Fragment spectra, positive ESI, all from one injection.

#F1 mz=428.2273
mz 157.1010 intens 5 C12H13+
mz 171.1165 intens 4 C13H15+
mz 185.1322 intens 10 C14H17+
mz 198.1037 intens 15 C14H14O+•
mz 201.1271 intens 10 C14H17O+
mz 213.1271 intens 100 C15H17O+
mz 231.1376 intens 62 C15H19O2+
mz 249.1481 intens 81 C15H21O3+
Tentatively Pteroside D, Cc1cc2c(c(C)c1CCOC1OC(CO)C(O)C(O)C1O)C(=O)C(C)(C)C2O or a related isomer (C21H30O8, [M+NH4]+). Confidence 0.50. RT = 197 s.
Possible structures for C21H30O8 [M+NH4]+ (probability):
- Pteroside D, Cc1cc2c(c(C)c1CCOC1OC(CO)C(O)C(O)C1O)C(=O)C(C)(C)C2O 0.31
- Pteroside A, Cc1cc2c(c(C)c1CCOC1OC(CO)C(O)C(O)C1O)C(=O)C(C)(CO)C2 0.24
- Cc1cc2c(c(CO)c1CCOC1OC(CO)C(O)C(O)C1O)C(=O)C(C)C2C 0.04
- something else 0.41

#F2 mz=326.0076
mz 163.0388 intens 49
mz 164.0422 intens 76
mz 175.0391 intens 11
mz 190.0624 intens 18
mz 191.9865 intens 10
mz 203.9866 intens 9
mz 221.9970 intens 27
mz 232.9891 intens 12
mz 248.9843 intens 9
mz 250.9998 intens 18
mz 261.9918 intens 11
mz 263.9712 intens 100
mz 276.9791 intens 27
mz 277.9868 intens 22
Reads as metal adduct ion. Confidence 0.72. RT = 199 s

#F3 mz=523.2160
mz 119.0857 intens 2 C9H11+
mz 150.0763 intens 3
mz 181.0495 intens 22 C9H9O4+
mz 182.0530 intens 15
mz 203.0527 intens 3 C6H12NaO6+
mz 245.0629 intens 6 C8H14NaO7+
mz 271.0427 intens 4 C9H12NaO8+
mz 275.1616 intens 4 C15H24NaO3+
mz 287.0370 intens 5 C9H12NaO9+
mz 289.0526 intens 45 C9H14NaO9+
mz 437.2182 intens 3 C23H33O8+ (CH3NaO3 lost)
mz 479.2235 intens 14
mz 505.2044 intens 3 C24H34NaO10+ (H2O lost)
mz 523.2145 intens 100 C24H36NaO11+ (precursor)
Best ion formula, uncertain: C24H36NaO11+. A better scan would help confirm this. Confidence 0.65. RT = 212 s

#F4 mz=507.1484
mz 133.0648 intens 12 C9H9O+
mz 163.0387 intens 6 C9H7O3+
mz 177.0545 intens 11 C10H9O3+
mz 195.0651 intens 100 C10H11O4+
Best ion formula, uncertain: C24H27O12+. Confidence 0.85. RT = 199 s

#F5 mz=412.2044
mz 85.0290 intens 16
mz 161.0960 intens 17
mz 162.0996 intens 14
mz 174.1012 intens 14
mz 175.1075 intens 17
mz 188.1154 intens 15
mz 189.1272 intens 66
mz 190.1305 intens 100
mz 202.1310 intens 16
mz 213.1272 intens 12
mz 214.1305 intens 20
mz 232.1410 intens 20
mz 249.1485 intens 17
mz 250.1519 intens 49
Best ion formula, uncertain: C21H31O8+. What was isolated is the M+1 isotope of that ion. RT = 189 s

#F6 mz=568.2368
mz 85.0288 intens 6 C4H5O2+
mz 133.0645 intens 7 C9H9O+
mz 147.0802 intens 6 C10H11O+
mz 161.0595 intens 13 C10H9O2+
mz 167.0702 intens 61 C9H11O3+
mz 175.0752 intens 100 C11H11O2+
mz 187.0754 intens 11 C12H11O2+
mz 191.0702 intens 8 C11H11O3+
mz 193.0859 intens 50 C11H13O3+
mz 205.0857 intens 5 C12H13O3+
mz 309.1117 intens 7 C19H17O4+
mz 321.1112 intens 7
mz 341.1382 intens 17 C20H21O5+
mz 353.1374 intens 11
Tentatively COc1cc(C2Oc3c(OC)cc(C=CCO)cc3C2COC2OC(CO)C(O)C(O)C2O)cc(OC)c1O or a related isomer (C27H34O12, [M+NH4]+). Confidence 0.52. RT = 209 s

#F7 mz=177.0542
mz 88.9689 intens 9
mz 91.0547 intens 19 C7H7+ (C3H2O3 lost)
mz 93.0703 intens 45 C7H9+ (C3O3 lost)
mz 95.0495 intens 8 C6H7O+ (C4H2O2 lost)
mz 105.0702 intens 11 C8H9+ (C2O3 lost)
mz 117.0700 intens 21
mz 121.0649 intens 26 C8H9O+ (C2O2 lost)
mz 128.9508 intens 39
mz 135.0804 intens 8
mz 135.9452 intens 14
mz 145.0282 intens 14 C9H5O2+ (CH4O lost)
mz 146.9611 intens 9
mz 149.0596 intens 100 C9H9O2+ (CO lost)
mz 177.0544 intens 51 C10H9O3+ (precursor)
Best ion formula, uncertain: C10H9O3+. Confidence 0.72. RT = 189 s

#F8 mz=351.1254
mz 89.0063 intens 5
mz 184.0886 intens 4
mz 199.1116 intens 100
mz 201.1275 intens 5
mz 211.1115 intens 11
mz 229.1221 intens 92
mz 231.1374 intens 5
Tentative formulas, best first: C18H23O5S+ (score 0.42, explains 80%). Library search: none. RT = 200 s

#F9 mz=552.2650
mz 81.0707 intens 12 C6H9+
mz 97.0288 intens 13 C5H5O2+
mz 107.0862 intens 12 C8H11+
mz 117.0703 intens 11 C9H9+
mz 119.0856 intens 27 C9H11+
mz 121.1019 intens 11 C9H13+
mz 145.0652 intens 14 C10H9O+
mz 159.1174 intens 11 C12H15+
mz 171.1176 intens 10 C13H15+
mz 173.1324 intens 43 C13H17+
mz 175.1479 intens 100 C13H19+
mz 177.0906 intens 29 C11H13O2+
mz 177.1636 intens 74 C13H21+
mz 195.1015 intens 81 C11H15O3+
C24H42NO13+; most likely C24H38O13 as [M+NH4]+. No structure assigned. A better scan would help confirm this. Confidence 0.84. RT = 187 s

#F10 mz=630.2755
mz 107.0494 intens 11 C7H7O+
mz 167.0702 intens 100 C9H11O3+
mz 173.0596 intens 28 C11H9O2+
mz 181.0857 intens 11 C10H13O3+
mz 187.0750 intens 8 C12H11O2+
mz 205.0857 intens 53 C12H13O3+
mz 217.0857 intens 40 C13H13O3+
mz 231.1012 intens 34 C14H15O3+
mz 247.0964 intens 13 C14H15O4+
mz 265.1066 intens 8 C14H17O5+
mz 330.1094 intens 11 C18H18O6+•
mz 383.1487 intens 36
mz 385.1642 intens 17
mz 401.1592 intens 13
Tentatively COc1cc(C(OC)C2COC(c3cc(OC)c(O)c(OC)c3)C2COC2OC(CO)C(O)C(O)C2O)cc(OC)c1O or a related isomer (C29H40O14, [M+NH4]+). Confidence 0.52. RT = 203 s.
Possible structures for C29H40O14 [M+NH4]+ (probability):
- COc1cc(C(OC)C2COC(c3cc(OC)c(O)c(OC)c3)C2COC2OC(CO)C(O)C(O)C2O)cc(OC)c1O 0.41
- COc1cc(C2OCC(C(OC)c3cc(OC)c(OC4OC(CO)C(O)C(O)C4O)c(OC)c3)C2CO)cc(OC)c1O (in silico) 0.04
- something else 0.55

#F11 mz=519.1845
mz 95.0859 intens 12 C7H11+
mz 107.0858 intens 9 C8H11+
mz 109.1014 intens 56 C8H13+
mz 119.0857 intens 46 C9H11+
mz 121.1013 intens 10 C9H13+
mz 133.1012 intens 17 C10H13+
mz 135.1168 intens 100 C10H15+
mz 175.1480 intens 65 C13H19+
mz 193.1586 intens 85 C13H21O+
mz 195.0651 intens 38 C10H11O4+
mz 211.1691 intens 65 C13H23O2+
mz 271.1302 intens 16 C15H20NaO3+
mz 475.1935 intens 12 C23H32NaO9+ (CO2 lost)
mz 519.1827 intens 35 C24H32NaO11+ (precursor)
C24H32NaO11+; most likely C24H32O11 as [M+Na]+. No structure assigned. A better scan would help confirm this. Confidence 0.86. RT = 207 s

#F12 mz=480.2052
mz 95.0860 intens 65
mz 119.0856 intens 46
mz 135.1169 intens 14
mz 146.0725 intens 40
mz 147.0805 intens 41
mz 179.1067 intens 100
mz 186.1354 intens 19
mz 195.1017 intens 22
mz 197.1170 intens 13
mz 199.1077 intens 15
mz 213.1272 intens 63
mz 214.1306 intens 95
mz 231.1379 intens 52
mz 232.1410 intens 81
By mass alone: 135.1169 C10H15+, 119.0856 C9H11+, 95.0860 C7H11+. No confident formula. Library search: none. RT = 205 s

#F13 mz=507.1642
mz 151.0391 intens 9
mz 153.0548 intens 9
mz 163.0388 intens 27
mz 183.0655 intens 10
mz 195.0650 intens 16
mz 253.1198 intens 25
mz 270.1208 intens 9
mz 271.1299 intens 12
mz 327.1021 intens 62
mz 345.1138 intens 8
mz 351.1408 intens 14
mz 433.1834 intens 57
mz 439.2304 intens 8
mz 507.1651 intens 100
Losses from the precursor: C6H12O6 to 327.1021. By mass alone: 153.0548 C8H9O3+. No confident formula. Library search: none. RT = 206 s

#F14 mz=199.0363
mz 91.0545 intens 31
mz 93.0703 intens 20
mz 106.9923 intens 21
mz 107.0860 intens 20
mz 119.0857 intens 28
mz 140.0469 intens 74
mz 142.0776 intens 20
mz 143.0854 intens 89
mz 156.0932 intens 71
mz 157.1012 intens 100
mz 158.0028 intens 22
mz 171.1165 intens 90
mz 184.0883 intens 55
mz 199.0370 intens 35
Best ion formula, uncertain: C10H8NaO3+. May be an in-source fragment. RT = 198 s

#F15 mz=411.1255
mz 97.0287 intens 6 C5H5O2+
mz 157.1010 intens 7 C12H13+
mz 159.1165 intens 6 C12H15+
mz 189.1270 intens 7 C13H17O+
mz 199.0363 intens 6 C10H8NaO3+
mz 201.1268 intens 7 C14H17O+
mz 203.1428 intens 7 C14H19O+
mz 213.1268 intens 6 C15H17O+
mz 215.1431 intens 7 C15H19O+
mz 231.0625 intens 17 C11H12NaO4+
mz 231.1376 intens 9 C15H19O2+
mz 233.1530 intens 6
mz 249.1484 intens 11 C15H21O3+
mz 411.1257 intens 100 C17H24NaO10+ (precursor)
C17H24NaO10+; most likely C17H24O10 as [M+Na]+. No structure assigned. A better scan would help confirm this. Confidence 0.90. RT = 200 s.
Possible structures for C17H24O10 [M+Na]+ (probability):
- Geniposide, COC(=O)C1=COC(OC2OC(CO)C(O)C(O)C2O)C2C(CO)=CCC12 0.28
- 7,8-Dehydropenstemonoside, COC(=O)C1=COC(OC2OC(CO)C(O)C(O)C2O)C2C(C)=CC(O)C12 0.05
- something else 0.67

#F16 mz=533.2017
mz 85.0290 intens 15 C4H5O2+
mz 105.0702 intens 12 C8H9+
mz 107.0495 intens 16 C7H7O+
mz 161.0603 intens 12 C10H9O2+
mz 167.0703 intens 100 C9H11O3+
mz 175.0754 intens 63 C11H11O2+
mz 187.0755 intens 29 C12H11O2+
mz 191.0705 intens 20 C11H11O3+
mz 193.0859 intens 27 C11H13O3+
mz 195.0655 intens 9 C10H11O4+
mz 199.0754 intens 13 C13H11O2+
mz 281.1166 intens 12
mz 341.1394 intens 14 C20H21O5+
mz 353.1397 intens 11 C21H21O5+
Tentatively COc1cc(C2Oc3c(OC)cc(C=CCO)cc3C2COC2OC(CO)C(O)C(O)C2O)cc(OC)c1O or a related isomer (C27H34O12, [M+H-H2O]+). Confidence 0.51. RT = 209 s

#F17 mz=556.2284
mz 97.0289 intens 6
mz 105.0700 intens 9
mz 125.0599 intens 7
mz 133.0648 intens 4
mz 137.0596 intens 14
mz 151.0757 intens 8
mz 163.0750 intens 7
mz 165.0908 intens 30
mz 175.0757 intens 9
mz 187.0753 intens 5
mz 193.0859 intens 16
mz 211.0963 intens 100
By mass alone: 151.0757 C9H11O2+, 125.0599 C7H9O2+, 105.0700 C8H9+, 97.0289 C5H5O2+. Tentative formulas, best first: C28H34N3O9+ (score 0.39, explains 94%). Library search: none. RT = 190 s

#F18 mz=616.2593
mz 93.0339 intens 10 C6H5O+
mz 106.0415 intens 8
mz 121.0649 intens 15 C8H9O+
mz 133.0648 intens 8 C9H9O+
mz 149.0596 intens 44 C9H9O2+
mz 151.0389 intens 11 C8H7O3+
mz 153.0908 intens 13 C9H13O2+
mz 161.0595 intens 27 C10H9O2+
mz 167.0703 intens 7 C9H11O3+
mz 177.0545 intens 33 C10H9O3+
mz 181.0857 intens 36 C10H13O3+
mz 191.0701 intens 9 C11H11O3+
mz 193.0857 intens 35 C11H13O3+
mz 209.0806 intens 100 C11H13O4+
Tentatively COc1cc(C=CCO)cc(OC)c1OC(CO)C(O)c1cc(OC)c(OC2OC(CO)C(O)C(O)C2O)c(OC)c1 or a related isomer (C28H38O14, [M+NH4]+). Confidence 0.52. RT = 195 s.
Possible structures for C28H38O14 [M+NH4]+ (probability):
- COc1cc(C=CCO)cc(OC)c1OC(CO)C(O)c1cc(OC)c(OC2OC(CO)C(O)C(O)C2O)c(OC)c1 0.11
- COc1cc(C(O)C(COC2OC(CO)C(O)C(O)C2O)Oc2c(OC)cc(C=CCO)cc2OC)cc(OC)c1O 0.09
- COc1cc(C(O)C(CO)Oc2c(OC)cc(C=CCOC3OC(CO)C(O)C(O)C3O)cc2OC)cc(OC)c1O 0.04
- COc1cc(C(O)C(COC2C(O)OC(CO)C(O)C2O)Oc2c(OC)cc(C=CCO)cc2OC)cc(OC)c1O 0.03
- something else 0.73

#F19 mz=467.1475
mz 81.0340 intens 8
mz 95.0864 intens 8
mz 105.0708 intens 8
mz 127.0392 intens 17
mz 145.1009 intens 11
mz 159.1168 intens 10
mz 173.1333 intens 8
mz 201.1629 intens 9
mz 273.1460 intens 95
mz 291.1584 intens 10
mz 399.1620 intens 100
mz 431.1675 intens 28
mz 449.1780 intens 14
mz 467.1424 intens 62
By mass alone: 173.1333 C13H17+, 159.1168 C12H15+, 145.1009 C11H13+, 127.0392 C6H7O3+, 81.0340 C5H5O+. No confident formula. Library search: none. RT = 190 s

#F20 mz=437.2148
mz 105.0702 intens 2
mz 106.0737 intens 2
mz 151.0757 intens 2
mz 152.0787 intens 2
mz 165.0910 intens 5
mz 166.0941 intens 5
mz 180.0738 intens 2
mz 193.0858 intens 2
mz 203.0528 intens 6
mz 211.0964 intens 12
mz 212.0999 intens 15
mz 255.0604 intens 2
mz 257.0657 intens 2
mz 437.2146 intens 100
By mass alone: 151.0757 C9H11O2+, 105.0702 C8H9+. No confident formula. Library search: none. RT = 191 s

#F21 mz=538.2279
mz 85.0289 intens 8 C4H5O2+
mz 131.0491 intens 14 C9H7O+
mz 137.0596 intens 89 C8H9O2+
mz 147.0803 intens 5 C10H11O+
mz 161.0596 intens 13 C10H9O2+
mz 163.0752 intens 33 C10H11O2+
mz 175.0753 intens 100 C11H11O2+
mz 187.0750 intens 7 C12H11O2+
mz 199.0752 intens 6 C13H11O2+
mz 251.1066 intens 11 C17H15O2+
mz 279.1011 intens 12 C18H15O3+
mz 291.1009 intens 10
mz 311.1274 intens 26 C19H19O4+
mz 323.1272 intens 12
Tentatively COc1cc(C2Oc3c(OC)cc(C=CCO)cc3C2COC2OC(CO)C(O)C(O)C2O)ccc1O or a related isomer (C26H32O11, [M+NH4]+). Confidence 0.52. RT = 210 s.
Possible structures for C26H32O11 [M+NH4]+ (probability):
- Dehydrodiconiferyl alcohol 4-O-beta-D-glucopyranoside, COc1cc(C2Oc3c(OC)cc(C=CCO)cc3C2CO)ccc1OC1OC(CO)C(O)C(O)C1O 0.30
- COc1cc(C2Oc3c(OC)cc(C=CCO)cc3C2COC2OC(CO)C(O)C(O)C2O)ccc1O 0.05
- COc1cc(C2Oc3c(OC)cc(C=CCOC4OC(CO)C(O)C(O)C4O)cc3C2CO)ccc1O 0.05
- something else 0.60

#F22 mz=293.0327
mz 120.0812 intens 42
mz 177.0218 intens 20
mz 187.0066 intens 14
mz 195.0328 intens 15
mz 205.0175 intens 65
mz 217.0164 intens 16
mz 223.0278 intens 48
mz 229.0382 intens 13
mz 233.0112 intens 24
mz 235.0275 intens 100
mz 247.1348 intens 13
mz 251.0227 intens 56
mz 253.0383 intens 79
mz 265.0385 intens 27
Losses from the precursor: CO to 265.0385, C2H2O to 251.0227, C2H4O2 to 233.0112. No confident formula. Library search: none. RT = 200 s

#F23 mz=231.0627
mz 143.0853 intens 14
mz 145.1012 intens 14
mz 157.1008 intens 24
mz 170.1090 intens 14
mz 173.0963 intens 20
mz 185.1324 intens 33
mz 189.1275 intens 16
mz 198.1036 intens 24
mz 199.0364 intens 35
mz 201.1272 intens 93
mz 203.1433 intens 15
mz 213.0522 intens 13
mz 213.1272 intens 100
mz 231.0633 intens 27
C11H12NaO4+; most likely C11H12O4 as [M+Na]+. No structure assigned. Some main peaks are unassigned, so the spectrum may be mixed. RT = 211 s

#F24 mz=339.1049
mz 105.0701 intens 5 C8H9+
mz 145.0286 intens 9 C9H5O2+
mz 145.0623 intens 6 C8H10NaO+
mz 151.0004 intens 14 C5H4NaO4+
mz 155.0318 intens 7 C5H8NaO4+
mz 177.0542 intens 29 C10H9O3+
mz 181.0104 intens 9 C6H6NaO5+
mz 195.0641 intens 20
mz 199.1117 intens 7
mz 219.0635 intens 6 C10H12NaO4+
mz 289.0688 intens 9
mz 303.0837 intens 29
mz 321.0982 intens 8
mz 339.1047 intens 100 C14H20NaO8+ (precursor)
Best ion formula, uncertain: C14H20NaO8+. Confidence 0.86. RT = 183 s

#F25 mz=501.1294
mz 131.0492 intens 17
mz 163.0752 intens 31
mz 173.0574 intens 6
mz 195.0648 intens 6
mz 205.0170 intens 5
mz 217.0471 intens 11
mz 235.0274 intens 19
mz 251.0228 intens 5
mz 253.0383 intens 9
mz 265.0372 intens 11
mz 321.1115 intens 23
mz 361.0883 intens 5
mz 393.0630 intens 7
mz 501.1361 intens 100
Tentative formulas, best first: C22H26N2NaO8S+ (score 0.19, explains 97%). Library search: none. RT = 197 s

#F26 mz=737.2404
mz 173.0576 intens 3 C9H10NaO2+
mz 181.0495 intens 13 C9H9O4+
mz 182.0531 intens 6
mz 217.0469 intens 23 C10H10NaO4+
mz 242.0707 intens 2 C16H11NaO+•
mz 259.0588 intens 7 C12H12NaO5+
mz 289.0685 intens 4 C13H14NaO6+
mz 315.0861 intens 4 C17H15O6+
mz 345.0956 intens 4 C16H18NaO7+
mz 361.0896 intens 14 C16H18NaO8+
mz 485.1422 intens 4 C23H26NaO10+
mz 699.7111 intens 3
mz 707.2394 intens 4
mz 737.2408 intens 100 C36H42NaO15+ (precursor)
C36H42NaO15+; most likely C36H42O15 as [M+Na]+. No structure assigned. Likely class: Lignan glycosides. Confidence 0.84. RT = 212 s

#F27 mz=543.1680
mz 83.0495 intens 7 C5H7O+
mz 85.0289 intens 35 C4H5O2+
mz 105.0702 intens 6 C8H9+
mz 129.0547 intens 13 C6H9O3+
mz 133.1014 intens 7 C10H13+
mz 145.1013 intens 7 C11H13+
mz 159.1168 intens 6 C12H15+
mz 173.1326 intens 6 C13H17+
mz 189.1633 intens 10 C14H21+
mz 199.1479 intens 15 C15H19+
mz 217.1584 intens 18 C15H21O+
mz 235.1693 intens 12 C15H23O2+
mz 411.1238 intens 7
mz 543.1674 intens 100 C22H32NaO14+ (precursor)
C22H32NaO14+; most likely C22H32O14 as [M+Na]+. No structure assigned. Another ion of the same compound would help confirm this. Confidence 0.77. RT = 196 s

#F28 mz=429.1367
mz 119.0856 intens 3 C9H11+
mz 135.0804 intens 2 C9H11O+
mz 163.0751 intens 36 C10H11O2+
mz 195.0651 intens 6 C10H11O4+
mz 217.0464 intens 4 C10H10NaO4+
mz 233.0782 intens 3 C11H14NaO4+
mz 251.0886 intens 8 C11H16NaO5+
mz 367.1362 intens 2 C16H24NaO8+ (CH2O3 lost)
mz 411.1255 intens 42 C17H24NaO10+ (H2O lost)
mz 429.1359 intens 100 C17H26NaO11+ (precursor)
C17H26NaO11+; most likely C17H26O11 as [M+Na]+. No structure assigned. A better scan would help confirm this. Confidence 0.87. RT = 193 s

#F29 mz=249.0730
mz 198.1036 intens 4
mz 199.0364 intens 63
mz 203.0676 intens 10 C10H12NaO3+ (CH2O2 lost)
mz 213.0519 intens 13
mz 213.1271 intens 16
mz 231.0625 intens 100 C11H12NaO4+ (H2O lost)
mz 231.1373 intens 6
mz 249.0730 intens 16 C11H14NaO5+ (precursor)
Tentatively Genipin, COC(=O)C1=COC(O)C2C(CO)=CCC12 (C11H14O5, [M+Na]+). Confidence 0.58. RT = 197 s.
Possible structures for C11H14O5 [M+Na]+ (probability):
- Genipin, COC(=O)C1=COC(O)C2C(CO)=CCC12 0.58
- COC(=O)C1=C2CCC(C)=C2C(O)OC1O 0.07
- something else 0.35

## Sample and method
Sample origin: Stachytarpheta cayennensis
Mass spectrometer: Q Exactive
Latitude and longitude as deposited: 21.62 N, 158.02 W
Extract: methanol-water (4:1)
Method: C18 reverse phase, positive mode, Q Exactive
Material: plant
Project: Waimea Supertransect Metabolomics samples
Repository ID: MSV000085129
